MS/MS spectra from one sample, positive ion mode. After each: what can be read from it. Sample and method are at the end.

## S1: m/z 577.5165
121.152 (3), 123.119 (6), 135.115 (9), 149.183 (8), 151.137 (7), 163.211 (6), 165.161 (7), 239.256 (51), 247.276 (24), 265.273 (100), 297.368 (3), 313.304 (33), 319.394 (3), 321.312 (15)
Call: Ion formula C37H69O4+; adduct and structure open. A better scan would help confirm this. Eluted at 28.4 min.

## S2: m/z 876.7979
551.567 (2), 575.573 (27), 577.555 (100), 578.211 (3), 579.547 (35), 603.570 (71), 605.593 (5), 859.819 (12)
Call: Tentative composition C55H106NO6+. Eluted at 28.4 min.
Assigned peaks: 575.573: C39H75O2+ | 577.555: C38H73O3+ | 603.570: C40H75O3+

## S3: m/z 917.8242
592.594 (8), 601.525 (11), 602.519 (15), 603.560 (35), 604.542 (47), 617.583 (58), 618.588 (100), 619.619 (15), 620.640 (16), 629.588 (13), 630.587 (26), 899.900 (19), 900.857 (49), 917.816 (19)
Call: Tentative composition C57H109N2O6+. Another ion of the same compound would help confirm this. Eluted at 28.4 min.
Assigned peaks: 603.560: C39H73NO3+• | 604.542: C39H72O4+• | 629.588: C42H77O3+ | 917.816: precursor

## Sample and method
Instrument: LTQ Velos ETD
Run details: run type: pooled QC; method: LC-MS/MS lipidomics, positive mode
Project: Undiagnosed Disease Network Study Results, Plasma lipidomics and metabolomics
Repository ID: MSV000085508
